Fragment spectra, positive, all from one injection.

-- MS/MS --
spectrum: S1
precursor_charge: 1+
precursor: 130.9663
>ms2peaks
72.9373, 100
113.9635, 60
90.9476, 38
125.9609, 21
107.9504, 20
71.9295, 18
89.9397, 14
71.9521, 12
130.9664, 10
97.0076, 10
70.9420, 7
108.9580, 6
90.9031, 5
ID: Reads as inorganic or metal-containing ion. (p = 0.80). Retention time: 1.5 min.

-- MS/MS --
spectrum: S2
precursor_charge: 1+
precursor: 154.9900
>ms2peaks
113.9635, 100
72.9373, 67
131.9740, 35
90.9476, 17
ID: Reads as inorganic or metal-containing ion. (p = 0.80). Retention time: 1.6 min.

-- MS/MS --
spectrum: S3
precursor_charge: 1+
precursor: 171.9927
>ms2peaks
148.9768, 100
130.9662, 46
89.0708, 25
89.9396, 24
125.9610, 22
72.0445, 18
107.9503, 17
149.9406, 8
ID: Reads as inorganic or metal-containing ion. (p = 0.80). Retention time: 1.6 min.

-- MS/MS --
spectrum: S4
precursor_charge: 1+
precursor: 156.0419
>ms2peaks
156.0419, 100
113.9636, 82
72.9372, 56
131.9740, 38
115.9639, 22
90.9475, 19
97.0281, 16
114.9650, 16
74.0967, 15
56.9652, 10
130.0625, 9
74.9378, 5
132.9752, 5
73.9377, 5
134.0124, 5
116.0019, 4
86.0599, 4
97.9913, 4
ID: Composition C8H7NNaO+; not identified further. This ion alone may not settle the call. Some main peaks are unassigned, so the spectrum may be mixed. Retention time: 1.6 min.

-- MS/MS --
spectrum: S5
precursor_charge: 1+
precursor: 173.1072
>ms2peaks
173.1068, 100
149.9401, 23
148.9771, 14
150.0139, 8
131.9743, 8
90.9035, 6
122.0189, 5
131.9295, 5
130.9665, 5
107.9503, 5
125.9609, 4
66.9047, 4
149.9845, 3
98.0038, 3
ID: Reads as inorganic or metal-containing ion. (p = 0.80). Retention time: 1.6 min.

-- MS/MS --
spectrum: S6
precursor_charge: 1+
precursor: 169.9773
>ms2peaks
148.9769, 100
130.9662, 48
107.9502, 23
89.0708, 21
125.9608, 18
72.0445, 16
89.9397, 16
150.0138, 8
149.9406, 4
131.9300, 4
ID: Reads as inorganic or metal-containing ion. (p = 0.80). Retention time: 1.8 min.

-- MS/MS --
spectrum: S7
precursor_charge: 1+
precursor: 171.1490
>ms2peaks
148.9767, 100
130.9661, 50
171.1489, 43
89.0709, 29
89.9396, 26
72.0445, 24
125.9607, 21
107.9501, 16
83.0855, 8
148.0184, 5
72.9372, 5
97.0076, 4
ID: Main product ions: 89.0709 C3H9N2O+, 72.0445 C3H6NO+. Tentative composition C9H19N2O+. Some main peaks are unassigned, so the spectrum may be mixed. Retention time: 1.8 min.

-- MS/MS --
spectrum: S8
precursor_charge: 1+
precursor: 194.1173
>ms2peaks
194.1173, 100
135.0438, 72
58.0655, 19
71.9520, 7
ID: Mass differences fit C3H9N to 135.0438. Fragment formulas: 135.0438 C8H7O2+, 58.0655 C3H8N+. Tentatively (4-carboxyphenyl)methyl-trimethylazanium, C[N+](C)(C)Cc1ccc(C(=O)O)cc1 (C11H16NO2, [M]+). (p = 0.57). Retention time: 2.0 min.
Structure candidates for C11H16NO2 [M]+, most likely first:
(4-carboxyphenyl)methyl-trimethylazanium, C[N+](C)(C)Cc1ccc(C(=O)O)cc1 (57%)
(3-carboxyphenyl)methyl-trimethylazanium, C[N+](C)(C)Cc1cccc(C(=O)O)c1 (6%)
not listed (37%)

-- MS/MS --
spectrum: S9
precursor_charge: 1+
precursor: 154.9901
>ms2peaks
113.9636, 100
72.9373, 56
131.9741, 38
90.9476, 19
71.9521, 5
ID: Reads as inorganic or metal-containing ion. (p = 0.80). Retention time: 2.1 min.

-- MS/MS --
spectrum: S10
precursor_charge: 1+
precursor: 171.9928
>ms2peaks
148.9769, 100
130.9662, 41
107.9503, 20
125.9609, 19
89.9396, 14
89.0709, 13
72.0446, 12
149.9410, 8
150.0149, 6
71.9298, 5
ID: Reads as inorganic or metal-containing ion. (p = 0.80). Retention time: 2.1 min.

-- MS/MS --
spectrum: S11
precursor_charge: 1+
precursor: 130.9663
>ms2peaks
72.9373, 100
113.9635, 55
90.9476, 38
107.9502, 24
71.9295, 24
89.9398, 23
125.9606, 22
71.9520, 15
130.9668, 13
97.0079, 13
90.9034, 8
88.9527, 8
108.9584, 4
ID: Reads as inorganic or metal-containing ion. (p = 0.80). Retention time: 2.2 min.

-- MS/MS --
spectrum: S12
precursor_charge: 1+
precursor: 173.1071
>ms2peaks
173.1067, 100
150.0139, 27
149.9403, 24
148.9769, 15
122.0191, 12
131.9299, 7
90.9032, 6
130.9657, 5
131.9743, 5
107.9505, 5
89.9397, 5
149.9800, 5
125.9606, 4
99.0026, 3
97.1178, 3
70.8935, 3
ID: Reads as inorganic or metal-containing ion. This scan alone may not settle the call. (p = 0.78). Retention time: 2.2 min.

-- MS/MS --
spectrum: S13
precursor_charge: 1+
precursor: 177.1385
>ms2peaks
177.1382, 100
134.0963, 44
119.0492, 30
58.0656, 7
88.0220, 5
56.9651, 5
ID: Ion C11H17N2+, likely [M+H]+ of C11H16N2; structure open. (p = 0.87). Retention time: 2.3 min.
Structure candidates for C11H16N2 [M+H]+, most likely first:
1-(3-Methylphenyl)piperazine, Cc1cccc(N2CCNCC2)c1 (20%)
1-(4-methylphenyl)piperazine, Cc1ccc(N2CCNCC2)cc1 (5%)
Ortho-Methylphenylpiperazine, Cc1ccccc1N1CCNCC1 (3%)
1-methyl-3-phenylpiperazine, CN1CCNC(c2ccccc2)C1 (3%)
not listed (69%)

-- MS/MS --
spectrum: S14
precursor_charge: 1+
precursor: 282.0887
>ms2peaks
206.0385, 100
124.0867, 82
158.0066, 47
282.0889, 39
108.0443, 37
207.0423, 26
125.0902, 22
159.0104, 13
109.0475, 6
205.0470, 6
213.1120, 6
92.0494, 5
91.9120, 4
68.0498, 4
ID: Not annotated. Retention time: 2.4 min.

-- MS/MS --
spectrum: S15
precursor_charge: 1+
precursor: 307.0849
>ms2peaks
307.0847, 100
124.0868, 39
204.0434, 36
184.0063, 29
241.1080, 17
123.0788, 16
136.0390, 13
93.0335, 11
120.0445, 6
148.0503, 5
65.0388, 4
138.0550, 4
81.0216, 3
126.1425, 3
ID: Assigned ions: 241.1080 C13H13N4O+, 204.0434 C6H10N3O3S+, 184.0063 C7H6NO3S+, 124.0868 C6H10N3+. [M+H]+ of C13H14N4O3S, probably Cc1cc(C)nc(NS(=O)(=O)c2ccc(NC=O)cc2)n1. Likely class: Benzene and substituted derivatives. (p = 0.73). Retention time: 2.4 min.
Structure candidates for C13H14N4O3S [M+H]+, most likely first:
Cc1cc(C)nc(NS(=O)(=O)c2ccc(NC=O)cc2)n1 (73%)
not listed (27%)

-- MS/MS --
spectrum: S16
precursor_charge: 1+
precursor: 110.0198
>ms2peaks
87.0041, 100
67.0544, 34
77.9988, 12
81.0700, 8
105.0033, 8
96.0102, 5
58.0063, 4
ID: Likely magnesium adduct ion: MgC2H4N3O+. This scan alone may not settle the call. (p = 0.90). Retention time: 2.4 min.

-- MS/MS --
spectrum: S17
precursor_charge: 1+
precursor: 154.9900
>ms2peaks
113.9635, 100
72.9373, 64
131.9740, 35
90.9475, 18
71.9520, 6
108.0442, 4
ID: Reads as inorganic or metal-containing ion. (p = 0.80). Retention time: 2.4 min.

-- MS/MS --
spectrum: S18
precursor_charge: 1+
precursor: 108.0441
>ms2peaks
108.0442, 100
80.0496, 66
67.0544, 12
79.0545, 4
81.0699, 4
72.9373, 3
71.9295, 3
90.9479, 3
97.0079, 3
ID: Mass differences fit CO to 80.0496. Ion C6H6NO+, likely [M+H]+ of C6H5NO; structure open. (p = 0.87). Retention time: 2.5 min.
Structure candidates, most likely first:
Pyridine-3-carbaldehyde, O=Cc1cccnc1 as [M+H]+ (19%)
5-(hydroxymethyl)-1H-pyrrole-2-carbaldehyde, O=Cc1ccc(CO)[nH]1 as [M+H-H2O]+ (3%)
3-(hydroxymethyl)-1H-pyrrole-2-carbaldehyde, O=Cc1[nH]ccc1CO as [M+H-H2O]+ (3%)
not listed (75%)

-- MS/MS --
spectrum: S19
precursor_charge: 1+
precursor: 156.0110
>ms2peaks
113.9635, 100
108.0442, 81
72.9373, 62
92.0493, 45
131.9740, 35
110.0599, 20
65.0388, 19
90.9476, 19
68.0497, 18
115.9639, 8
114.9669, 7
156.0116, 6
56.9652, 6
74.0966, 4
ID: Mass differences fit C3H6 to 113.9635. Main product ions: 113.9635 C3NO2S+, 108.0442 C6H6NO+, 92.0493 C6H6N+, 65.0388 C5H5+. Ion C6H6NO2S+, likely [M+H]+ of C6H5NO2S; structure open. (p = 0.85). Retention time: 2.5 min.

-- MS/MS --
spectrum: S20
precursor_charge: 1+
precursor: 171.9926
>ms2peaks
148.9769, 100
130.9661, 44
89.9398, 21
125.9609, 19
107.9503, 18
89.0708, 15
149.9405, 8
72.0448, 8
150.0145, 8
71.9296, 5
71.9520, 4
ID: Reads as inorganic or metal-containing ion. (p = 0.80). Retention time: 2.5 min.

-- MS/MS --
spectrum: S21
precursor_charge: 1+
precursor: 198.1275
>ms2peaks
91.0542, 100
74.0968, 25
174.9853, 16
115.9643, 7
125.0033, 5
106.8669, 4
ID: Composition C14H16N+; not identified further. This scan alone may not settle the call. (p = 0.98). Retention time: 2.8 min.

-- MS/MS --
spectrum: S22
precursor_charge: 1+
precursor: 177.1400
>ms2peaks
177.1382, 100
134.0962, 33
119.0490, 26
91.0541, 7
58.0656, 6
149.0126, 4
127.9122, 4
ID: Peaks explained: 134.0962 C9H12N+, 91.0541 C7H7+, 58.0656 C3H8N+. Ion C11H17N2+, likely [M+H]+ of C11H16N2; structure open. (p = 0.77). Retention time: 2.8 min.

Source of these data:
Source: Rattus
Mass spectrometer: Q Exactive
Preparation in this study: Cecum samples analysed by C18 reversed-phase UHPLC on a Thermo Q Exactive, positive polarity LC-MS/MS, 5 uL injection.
Run type: standard
Method: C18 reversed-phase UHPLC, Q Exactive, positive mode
Material: standard mix
Data set: SEED - Rat Cecum
Accession: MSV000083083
